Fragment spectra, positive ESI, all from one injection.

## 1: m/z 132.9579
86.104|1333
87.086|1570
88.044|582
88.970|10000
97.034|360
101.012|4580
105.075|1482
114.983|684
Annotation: Likely inorganic or metal-containing ion. This scan alone may not settle the call. tR 8.3 min.

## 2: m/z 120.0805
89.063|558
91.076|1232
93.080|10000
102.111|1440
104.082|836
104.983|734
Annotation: Ion formula probably C8H10N+. This scan alone may not settle the call. Some main peaks are unassigned, so the spectrum may be mixed. tR 8.3 min.

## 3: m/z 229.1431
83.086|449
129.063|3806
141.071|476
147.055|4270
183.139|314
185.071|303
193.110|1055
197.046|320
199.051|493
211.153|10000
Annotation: Ion formula probably C12H21O4+. This scan alone may not settle the call. Some main peaks are unassigned, so the spectrum may be mixed. tR 8.4 min.

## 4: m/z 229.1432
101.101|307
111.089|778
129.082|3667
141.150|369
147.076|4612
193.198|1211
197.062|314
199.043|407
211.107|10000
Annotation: Ion formula probably C12H21O4+. This scan alone may not settle the call. Some main peaks are unassigned, so the spectrum may be mixed. tR 8.3 min.

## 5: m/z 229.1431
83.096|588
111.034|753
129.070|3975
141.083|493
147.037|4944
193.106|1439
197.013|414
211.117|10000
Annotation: Ion formula probably C12H21O4+. This scan alone may not settle the call. Some main peaks are unassigned, so the spectrum may be mixed. tR 8.2 min.

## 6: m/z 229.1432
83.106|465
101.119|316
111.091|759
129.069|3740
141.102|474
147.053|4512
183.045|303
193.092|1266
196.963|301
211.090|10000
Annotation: Ion formula C12H21O4+; adduct and structure open. This scan alone may not settle the call. Some main peaks are unassigned, so the spectrum may be mixed. tR 8.3 min.

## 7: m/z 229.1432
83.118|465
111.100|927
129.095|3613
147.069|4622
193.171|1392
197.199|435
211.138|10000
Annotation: Ion formula probably C12H21O4+. This scan alone may not settle the call. Some main peaks are unassigned, so the spectrum may be mixed. tR 8.2 min.

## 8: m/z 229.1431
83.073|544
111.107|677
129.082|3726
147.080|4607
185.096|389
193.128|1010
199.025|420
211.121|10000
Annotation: Ion formula probably C12H21O4+. This scan alone may not settle the call. Some main peaks are unassigned, so the spectrum may be mixed. tR 8.3 min.

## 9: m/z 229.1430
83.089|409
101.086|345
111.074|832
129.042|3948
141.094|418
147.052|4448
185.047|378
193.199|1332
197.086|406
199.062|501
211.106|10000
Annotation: Ion formula probably C12H21O4+. This scan alone may not settle the call. Some main peaks are unassigned, so the spectrum may be mixed. tR 8.4 min.

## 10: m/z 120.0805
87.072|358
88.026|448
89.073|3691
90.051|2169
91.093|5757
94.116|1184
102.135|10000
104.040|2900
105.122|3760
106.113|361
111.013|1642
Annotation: Ion formula probably C8H10N+. This scan alone may not settle the call. Some main peaks are unassigned, so the spectrum may be mixed. tR 8.3 min.

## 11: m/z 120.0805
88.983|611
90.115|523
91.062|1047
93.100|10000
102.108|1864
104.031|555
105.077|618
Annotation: Ion formula probably C8H10N+. This scan alone may not settle the call. Some main peaks are unassigned, so the spectrum may be mixed. tR 8.3 min.

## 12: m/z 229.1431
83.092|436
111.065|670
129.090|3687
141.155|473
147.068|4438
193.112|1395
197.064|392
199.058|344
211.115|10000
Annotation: Ion formula C12H21O4+; adduct and structure open. This scan alone may not settle the call. Some main peaks are unassigned, so the spectrum may be mixed. tR 8.2 min.

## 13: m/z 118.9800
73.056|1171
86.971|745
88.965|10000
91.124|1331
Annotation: Likely inorganic or metal-containing ion. This scan alone may not settle the call. tR 8.4 min.

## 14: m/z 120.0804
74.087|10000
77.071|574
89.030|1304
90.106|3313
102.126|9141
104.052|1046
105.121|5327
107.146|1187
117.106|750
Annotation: Ion formula probably C8H10N+. This scan alone may not settle the call. Some main peaks are unassigned, so the spectrum may be mixed. tR 8.2 min.

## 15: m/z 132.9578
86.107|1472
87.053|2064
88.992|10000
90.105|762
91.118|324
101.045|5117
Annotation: Likely inorganic or metal-containing ion. This scan alone may not settle the call. tR 8.4 min.

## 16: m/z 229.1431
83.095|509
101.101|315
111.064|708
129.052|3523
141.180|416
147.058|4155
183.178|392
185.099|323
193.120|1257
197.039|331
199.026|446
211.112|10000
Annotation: Ion formula C12H21O4+; adduct and structure open. This scan alone may not settle the call. Some main peaks are unassigned, so the spectrum may be mixed. tR 8.3 min.

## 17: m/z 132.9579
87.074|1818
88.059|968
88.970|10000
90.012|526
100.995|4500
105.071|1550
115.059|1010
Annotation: Likely inorganic or metal-containing ion. This scan alone may not settle the call. tR 8.3 min.

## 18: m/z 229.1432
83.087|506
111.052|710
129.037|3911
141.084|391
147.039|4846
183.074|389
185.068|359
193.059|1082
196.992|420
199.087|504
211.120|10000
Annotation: Ion formula C12H21O4+; adduct and structure open. This scan alone may not settle the call. Some main peaks are unassigned, so the spectrum may be mixed. tR 8.3 min.

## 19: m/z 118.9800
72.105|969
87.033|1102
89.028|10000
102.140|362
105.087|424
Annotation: Likely inorganic or metal-containing ion. This scan alone may not settle the call. tR 8.4 min.

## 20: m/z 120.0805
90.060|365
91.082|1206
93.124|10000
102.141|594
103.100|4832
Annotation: Ion formula probably C8H10N+. This scan alone may not settle the call. Some main peaks are unassigned, so the spectrum may be mixed. tR 8.2 min.

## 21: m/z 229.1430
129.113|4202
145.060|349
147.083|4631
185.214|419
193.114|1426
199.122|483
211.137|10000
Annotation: Ion formula probably C12H21O4+. This scan alone may not settle the call. Some main peaks are unassigned, so the spectrum may be mixed. tR 8.4 min.

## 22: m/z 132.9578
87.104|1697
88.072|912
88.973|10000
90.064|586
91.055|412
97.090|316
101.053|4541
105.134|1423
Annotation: Likely inorganic or metal-containing ion. This scan alone may not settle the call. tR 8.4 min.

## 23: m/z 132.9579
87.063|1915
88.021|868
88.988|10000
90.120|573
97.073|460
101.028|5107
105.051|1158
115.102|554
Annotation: Likely inorganic or metal-containing ion. This scan alone may not settle the call. tR 8.4 min.

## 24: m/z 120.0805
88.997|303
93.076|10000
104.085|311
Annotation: Ion formula probably C8H10N+. This scan alone may not settle the call. Some main peaks are unassigned, so the spectrum may be mixed. tR 8.2 min.

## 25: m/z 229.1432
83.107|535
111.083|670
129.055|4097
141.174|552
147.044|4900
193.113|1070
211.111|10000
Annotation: Ion formula probably C12H21O4+. This scan alone may not settle the call. Some main peaks are unassigned, so the spectrum may be mixed. tR 8.2 min.

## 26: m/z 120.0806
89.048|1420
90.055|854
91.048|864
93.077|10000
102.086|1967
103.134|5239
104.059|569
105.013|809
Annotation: Ion formula probably C8H10N+. This scan alone may not settle the call. Some main peaks are unassigned, so the spectrum may be mixed. tR 8.3 min.

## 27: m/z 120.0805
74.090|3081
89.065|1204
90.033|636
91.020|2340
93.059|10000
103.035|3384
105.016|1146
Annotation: Ion formula probably C8H10N+. This scan alone may not settle the call. Some main peaks are unassigned, so the spectrum may be mixed. tR 8.3 min.

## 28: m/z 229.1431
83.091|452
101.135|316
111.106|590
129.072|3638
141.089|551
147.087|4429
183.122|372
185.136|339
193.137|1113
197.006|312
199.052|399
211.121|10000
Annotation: Ion formula probably C12H21O4+. This scan alone may not settle the call. Some main peaks are unassigned, so the spectrum may be mixed. tR 8.3 min.

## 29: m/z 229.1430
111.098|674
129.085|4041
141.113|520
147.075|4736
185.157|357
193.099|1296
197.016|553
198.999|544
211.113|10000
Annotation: Ion formula probably C12H21O4+. This scan alone may not settle the call. Some main peaks are unassigned, so the spectrum may be mixed. tR 8.4 min.

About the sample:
Organism or sample type: Homo sapiens
Mass spectrometer: LTQ Orbitrap Velos (Thermo Scientific)
Study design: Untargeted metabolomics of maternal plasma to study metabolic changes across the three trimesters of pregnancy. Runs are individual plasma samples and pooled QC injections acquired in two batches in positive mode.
Material: maternal plasma
Dataset: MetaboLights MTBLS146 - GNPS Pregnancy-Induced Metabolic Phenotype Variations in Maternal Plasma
Tags: Homo sapiens
Repository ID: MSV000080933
